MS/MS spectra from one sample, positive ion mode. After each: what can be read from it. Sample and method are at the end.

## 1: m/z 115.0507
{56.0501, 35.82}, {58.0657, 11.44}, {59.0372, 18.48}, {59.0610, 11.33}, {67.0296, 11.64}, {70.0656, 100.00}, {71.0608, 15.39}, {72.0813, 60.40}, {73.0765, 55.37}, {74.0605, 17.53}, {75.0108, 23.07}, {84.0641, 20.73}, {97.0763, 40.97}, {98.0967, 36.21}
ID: Ion formula probably C4H7N2O2+. This spectrum alone may not be enough to confirm it. Some main peaks are unassigned, so the spectrum may be mixed. Retention 450 s.

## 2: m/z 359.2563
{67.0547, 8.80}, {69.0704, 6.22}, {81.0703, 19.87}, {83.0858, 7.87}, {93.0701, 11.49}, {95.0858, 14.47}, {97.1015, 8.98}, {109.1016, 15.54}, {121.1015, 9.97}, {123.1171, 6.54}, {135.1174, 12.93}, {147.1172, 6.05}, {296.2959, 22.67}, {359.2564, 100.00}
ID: Ion formula probably C21H36NaO3+. Another ion of the same compound would help confirm this. Confidence 0.89. Retention 363 s.
Annotated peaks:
67.0547 C5H7+
69.0704 C5H9+
81.0703 C6H9+
83.0858 C6H11+
93.0701 C7H9+
95.0858 C7H11+
97.1015 C7H13+
109.1016 C8H13+
121.1015 C9H13+
123.1171 C9H15+
135.1174 C10H15+
147.1172 C11H15+
359.2564 C21H36NaO3+ (precursor)

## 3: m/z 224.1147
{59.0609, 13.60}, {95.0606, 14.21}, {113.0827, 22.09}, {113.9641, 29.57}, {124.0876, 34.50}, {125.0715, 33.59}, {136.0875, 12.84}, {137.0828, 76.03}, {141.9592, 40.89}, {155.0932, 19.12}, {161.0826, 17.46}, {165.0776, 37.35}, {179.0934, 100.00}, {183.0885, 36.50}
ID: Losses from the precursor: CH3NO to 179.0934. Low-mass fragments fit 161.0826 C8H9N4+, 155.0932 C6H11N4O+, 137.0828 C6H9N4+, 136.0875 C7H10N3+, 125.0715 C6H9N2O+, 124.0876 C6H10N3+, 113.0827 C4H9N4+, 95.0606 C5H7N2+, 59.0609 C2H7N2+. No formula scored well. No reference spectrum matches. Retention 445 s.

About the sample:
Organism or sample type: Homo sapiens
Mass spectrometer: Q Exactive
Study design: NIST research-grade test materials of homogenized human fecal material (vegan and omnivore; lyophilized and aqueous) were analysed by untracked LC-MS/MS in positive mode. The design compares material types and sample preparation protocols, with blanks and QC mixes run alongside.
Extract: methanol-water (1:1)
Treatment: vegan diet
Material: feces
Method: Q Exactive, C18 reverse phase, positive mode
Material form: aqueous
Dataset: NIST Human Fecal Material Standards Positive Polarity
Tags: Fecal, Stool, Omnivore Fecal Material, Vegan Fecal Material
